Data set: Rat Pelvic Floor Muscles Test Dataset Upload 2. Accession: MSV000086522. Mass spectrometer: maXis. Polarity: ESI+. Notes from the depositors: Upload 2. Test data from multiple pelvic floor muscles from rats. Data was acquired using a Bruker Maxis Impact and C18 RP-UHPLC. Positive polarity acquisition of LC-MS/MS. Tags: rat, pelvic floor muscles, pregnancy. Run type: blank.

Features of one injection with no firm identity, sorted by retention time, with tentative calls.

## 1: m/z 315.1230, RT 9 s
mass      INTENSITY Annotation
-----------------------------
105.034   42        C7H5O+ benzoyl
123.079   5
124.040   4
144.090   4
149.060   100       C9H9O2+ (piece *CCOC(=O)c1ccccc1)
150.061   13
175.023   4
-> Likely Diethylene glycol dibenzoate, O=C(OCCOCCOC(=O)c1ccccc1)c1ccccc1 (C18H18O5, [M+H]+). Confidence 0.71.
Ranked candidates for C18H18O5 [M+H]+: Diethylene glycol dibenzoate, O=C(OCCOCCOC(=O)c1ccccc1)c1ccccc1, p=71% | other, p=29%

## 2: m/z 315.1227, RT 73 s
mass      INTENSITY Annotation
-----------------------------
105.034   39        C7H5O+ benzoyl
106.040   4
121.100   3
124.039   4
149.060   100       C9H9O2+ (piece *CCOC(=O)c1ccccc1)
150.060   14
-> Likely Diethylene glycol dibenzoate, O=C(OCCOCCOC(=O)c1ccccc1)c1ccccc1 (C18H18O5, [M+H]+). Confidence 0.72.
Ranked candidates for C18H18O5 [M+H]+: Diethylene glycol dibenzoate, O=C(OCCOCCOC(=O)c1ccccc1)c1ccccc1, p=72% | other, p=28%

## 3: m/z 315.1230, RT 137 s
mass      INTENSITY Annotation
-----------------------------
105.034   52        C7H5O+ benzoyl
106.038   7
107.083   4
149.060   100       C9H9O2+ (piece *CCOC(=O)c1ccccc1)
150.063   15
185.044   4
195.091   5
245.050   3
-> Likely Diethylene glycol dibenzoate, O=C(OCCOCCOC(=O)c1ccccc1)c1ccccc1 (C18H18O5, [M+H]+). Confidence 0.71.
Ranked candidates for C18H18O5 [M+H]+: Diethylene glycol dibenzoate, O=C(OCCOCCOC(=O)c1ccccc1)c1ccccc1, p=71% | other, p=29%

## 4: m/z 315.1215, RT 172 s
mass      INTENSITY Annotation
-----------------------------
105.034   38        C7H5O+ benzoyl
106.036   5
139.074   4
149.059   100       C9H9O2+ (piece *CCOC(=O)c1ccccc1)
150.065   14
209.076   4
-> Likely Diethylene glycol dibenzoate, O=C(OCCOCCOC(=O)c1ccccc1)c1ccccc1 (C18H18O5, [M+H]+). Confidence 0.71.
Ranked candidates for C18H18O5 [M+H]+: Diethylene glycol dibenzoate, O=C(OCCOCCOC(=O)c1ccccc1)c1ccccc1, p=71% | other, p=29%

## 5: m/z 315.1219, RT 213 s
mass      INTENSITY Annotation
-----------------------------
97.067    4
105.033   48        C7H5O+ benzoyl
106.038   6
123.081   6
149.059   100       C9H9O2+ (piece *CCOC(=O)c1ccccc1)
150.064   15
169.088   5
171.118   5
-> Likely Diethylene glycol dibenzoate, O=C(OCCOCCOC(=O)c1ccccc1)c1ccccc1 (C18H18O5, [M+H]+). Confidence 0.71.
Ranked candidates for C18H18O5 [M+H]+: Diethylene glycol dibenzoate, O=C(OCCOCCOC(=O)c1ccccc1)c1ccccc1, p=71% | other, p=29%

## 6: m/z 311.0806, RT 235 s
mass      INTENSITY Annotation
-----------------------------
92.050    11        C6H6N+ (piece *c1ccc(N)cc1)
108.044   43        C6H6NO+
109.048   4
110.060   3
127.050   3
141.052   5
154.061   11        C6H8N3O2+ (piece *Nc1cc(OC)nc(OC)n1)
155.068   7
156.011   36        C6H6NO2S+ (piece *S(=O)(=O)c1ccc(N)cc1)
156.076   100       C6H10N3O2+ (piece *Nc1cc(OC)nc(OC)n1)
157.014   2
157.048   4
157.079   7
173.058   8
218.023   6         C6H8N3O4S+ (piece *S(=O)(=O)Nc1cc(OC)nc(OC)n1)
230.079   5
245.103   10        C12H13N4O2+ (H2O2S lost)
311.081   16        C12H15N4O4S+ (precursor)
-> Likely Sulfadimethoxine, COc1cc(NS(=O)(=O)c2ccc(N)cc2)nc(OC)n1 (C12H14N4O4S, [M+H]+). Likely class: Benzene and substituted derivatives. Confidence 0.79.
Ranked candidates for C12H14N4O4S [M+H]+: Sulfadimethoxine, COc1cc(NS(=O)(=O)c2ccc(N)cc2)nc(OC)n1, p=79% | sulphamoprine, COc1cc(OC)nc(NS(=O)(=O)c2ccc(N)cc2)n1, p=9% | Sulfadoxine, COc1ncnc(NS(=O)(=O)c2ccc(N)cc2)c1OC, p=5% | other, p=7%

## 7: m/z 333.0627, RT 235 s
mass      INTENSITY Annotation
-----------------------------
105.033   24        C7H5O+
106.035   4
115.077   4
125.060   6         C7H9O2+
149.059   100       C9H9O2+
150.064   6
333.061   26        C12H14N4NaO4S+ (precursor)
-> Likely Sulfadimethoxine, COc1cc(NS(=O)(=O)c2ccc(N)cc2)nc(OC)n1 (C12H14N4O4S, [M+Na]+). Likely class: Benzene and substituted derivatives. This ion alone may not settle the call. Confidence 0.71.

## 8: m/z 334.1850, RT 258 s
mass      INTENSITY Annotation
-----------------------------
97.065    9         C6H9O+
101.061   5
105.035   26
113.059   4         C6H9O2+
115.077   4
121.062   4
123.078   4
131.075   5
147.078   5
149.059   100       C9H9O2+
150.063   21
193.078   6
241.037   4
-> Ion formula probably C15H28NO7+. The call may need more than this one scan. Confidence 0.81.

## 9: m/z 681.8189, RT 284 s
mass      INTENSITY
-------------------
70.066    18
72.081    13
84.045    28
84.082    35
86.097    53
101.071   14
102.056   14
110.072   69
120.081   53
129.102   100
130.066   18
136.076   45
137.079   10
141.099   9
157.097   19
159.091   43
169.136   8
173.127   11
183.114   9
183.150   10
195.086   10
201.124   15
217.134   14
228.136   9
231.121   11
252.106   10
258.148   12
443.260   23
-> Low-mass fragments fit 159.091 C10H11N2+, 157.097 C7H13N2O2+, 136.076 C8H10NO+, 129.102 C6H13N2O+, 120.081 C8H10N+, 101.071 C4H9N2O+. Possible markers: 159.091 (tryptophan immonium), 136.076 (tyrosine immonium), 120.081 (phenylalanine immonium).

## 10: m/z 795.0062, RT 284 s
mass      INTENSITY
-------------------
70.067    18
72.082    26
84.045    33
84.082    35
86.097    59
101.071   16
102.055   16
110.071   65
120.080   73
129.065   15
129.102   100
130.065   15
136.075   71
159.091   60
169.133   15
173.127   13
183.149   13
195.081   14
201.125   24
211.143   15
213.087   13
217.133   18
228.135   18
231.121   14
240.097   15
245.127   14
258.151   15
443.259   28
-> Low-mass fragments fit 169.133 C9H17N2O+, 130.065 C9H8N+, 129.102 C6H13N2O+, 129.065 C5H9N2O2+, 120.080 C8H10N+, 110.071 C5H8N3+, 101.071 C4H9N2O+. Possible markers: 130.065 (indole methylene), 120.080 (phenylalanine immonium), 110.071 (histidine immonium).

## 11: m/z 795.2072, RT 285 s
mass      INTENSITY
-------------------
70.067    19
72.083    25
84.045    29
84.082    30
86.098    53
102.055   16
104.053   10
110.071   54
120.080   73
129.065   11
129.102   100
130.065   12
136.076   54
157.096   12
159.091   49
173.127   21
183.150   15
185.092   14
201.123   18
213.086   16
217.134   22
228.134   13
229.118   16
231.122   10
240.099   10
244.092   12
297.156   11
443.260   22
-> Low-mass fragments fit 159.091 C10H11N2+, 136.076 C8H10NO+, 130.065 C9H8N+, 120.080 C8H10N+, 110.071 C5H8N3+, 102.055 C4H8NO2+. Possible markers: 159.091 (tryptophan immonium), 136.076 (tyrosine immonium), 120.080 (phenylalanine immonium).

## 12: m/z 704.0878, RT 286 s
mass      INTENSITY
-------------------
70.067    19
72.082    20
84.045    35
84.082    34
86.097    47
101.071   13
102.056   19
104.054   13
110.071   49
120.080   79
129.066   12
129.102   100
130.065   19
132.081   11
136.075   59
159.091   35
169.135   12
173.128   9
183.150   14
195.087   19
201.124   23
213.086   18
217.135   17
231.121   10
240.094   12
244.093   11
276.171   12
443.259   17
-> Low-mass fragments fit 173.128 C8H17N2O2+, 159.091 C10H11N2+, 136.075 C8H10NO+, 129.102 C6H13N2O+, 129.066 C5H9N2O2+, 120.080 C8H10N+, 110.071 C5H8N3+, 101.071 C4H9N2O+. Possible markers: 159.091 (tryptophan immonium), 136.075 (tyrosine immonium), 120.080 (phenylalanine immonium).

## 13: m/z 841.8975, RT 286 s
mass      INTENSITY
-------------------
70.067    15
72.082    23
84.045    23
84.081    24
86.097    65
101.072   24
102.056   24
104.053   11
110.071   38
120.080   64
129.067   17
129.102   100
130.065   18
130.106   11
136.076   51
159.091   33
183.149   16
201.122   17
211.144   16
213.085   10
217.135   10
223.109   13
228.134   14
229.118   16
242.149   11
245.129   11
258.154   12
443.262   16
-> Low-mass fragments fit 159.091 C10H11N2+, 130.065 C9H8N+, 129.102 C6H13N2O+, 120.080 C8H10N+. Possible markers: 159.091 (tryptophan immonium), 130.065 (indole methylene), 120.080 (phenylalanine immonium).

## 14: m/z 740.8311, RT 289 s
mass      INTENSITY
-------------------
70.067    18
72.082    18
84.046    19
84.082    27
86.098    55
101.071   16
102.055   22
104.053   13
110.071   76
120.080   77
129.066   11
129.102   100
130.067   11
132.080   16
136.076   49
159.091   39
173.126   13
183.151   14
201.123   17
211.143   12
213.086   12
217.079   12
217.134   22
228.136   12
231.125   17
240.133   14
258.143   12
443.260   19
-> Low-mass fragments fit 136.076 C8H10NO+, 129.102 C6H13N2O+, 120.080 C8H10N+, 110.071 C5H8N3+, 102.055 C4H8NO2+, 101.071 C4H9N2O+. Possible markers: 136.076 (tyrosine immonium), 120.080 (phenylalanine immonium), 110.071 (histidine immonium).

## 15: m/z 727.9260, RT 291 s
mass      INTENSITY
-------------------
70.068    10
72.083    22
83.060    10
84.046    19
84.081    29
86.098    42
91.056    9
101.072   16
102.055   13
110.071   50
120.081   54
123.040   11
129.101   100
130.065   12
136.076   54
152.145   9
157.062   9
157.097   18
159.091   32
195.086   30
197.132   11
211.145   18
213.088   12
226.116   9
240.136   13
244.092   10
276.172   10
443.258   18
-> Low-mass fragments fit 157.097 C7H13N2O2+, 136.076 C8H10NO+, 130.065 C9H8N+, 110.071 C5H8N3+, 102.055 C4H8NO2+, 84.081 C5H10N+, 83.060 C4H7N2+. Possible markers: 136.076 (tyrosine immonium), 110.071 (histidine immonium), 84.081 (lysine or pipecolate immonium).

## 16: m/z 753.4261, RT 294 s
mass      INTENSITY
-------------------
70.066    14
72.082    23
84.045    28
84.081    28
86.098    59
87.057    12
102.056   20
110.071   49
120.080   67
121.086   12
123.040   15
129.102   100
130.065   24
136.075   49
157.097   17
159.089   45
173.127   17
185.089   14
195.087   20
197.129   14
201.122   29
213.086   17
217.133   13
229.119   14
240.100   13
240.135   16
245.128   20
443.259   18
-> Low-mass fragments fit 136.075 C8H10NO+, 130.065 C9H8N+, 120.080 C8H10N+, 110.071 C5H8N3+, 84.081 C5H10N+. Possible markers: 136.075 (tyrosine immonium), 130.065 (indole methylene), 120.080 (phenylalanine immonium).

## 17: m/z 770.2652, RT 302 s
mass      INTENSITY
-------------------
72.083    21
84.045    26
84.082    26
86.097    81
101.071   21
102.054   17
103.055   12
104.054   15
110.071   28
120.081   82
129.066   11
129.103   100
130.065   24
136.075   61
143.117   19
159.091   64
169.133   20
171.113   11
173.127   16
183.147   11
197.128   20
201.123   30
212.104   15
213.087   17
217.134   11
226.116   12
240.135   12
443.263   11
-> Low-mass fragments fit 171.113 C8H15N2O2+, 169.133 C9H17N2O+, 136.075 C8H10NO+, 130.065 C9H8N+, 110.071 C5H8N3+, 101.071 C4H9N2O+. Possible markers: 136.075 (tyrosine immonium), 130.065 (indole methylene), 110.071 (histidine immonium).

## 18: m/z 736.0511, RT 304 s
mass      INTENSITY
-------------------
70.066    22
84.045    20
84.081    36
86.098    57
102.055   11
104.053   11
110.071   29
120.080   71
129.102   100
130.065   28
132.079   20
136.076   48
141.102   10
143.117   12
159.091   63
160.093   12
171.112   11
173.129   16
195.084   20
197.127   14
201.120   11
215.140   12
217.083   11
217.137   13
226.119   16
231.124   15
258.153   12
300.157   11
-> Low-mass fragments fit 159.091 C10H11N2+, 141.102 C7H13N2O+, 136.076 C8H10NO+, 130.065 C9H8N+, 129.102 C6H13N2O+, 120.080 C8H10N+, 110.071 C5H8N3+, 102.055 C4H8NO2+, 84.081 C5H10N+. Possible markers: 159.091 (tryptophan immonium), 136.076 (tyrosine immonium), 130.065 (indole methylene).

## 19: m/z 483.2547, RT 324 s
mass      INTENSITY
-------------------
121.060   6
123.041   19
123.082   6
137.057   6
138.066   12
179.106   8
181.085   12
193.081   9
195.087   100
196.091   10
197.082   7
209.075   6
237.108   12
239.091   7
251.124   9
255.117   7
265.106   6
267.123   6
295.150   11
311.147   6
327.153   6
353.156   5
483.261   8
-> Candidate ion formulas, none certain: C21H35N6O7+ 0.11. Low-mass fragments fit 138.066 C6H8N3O+.
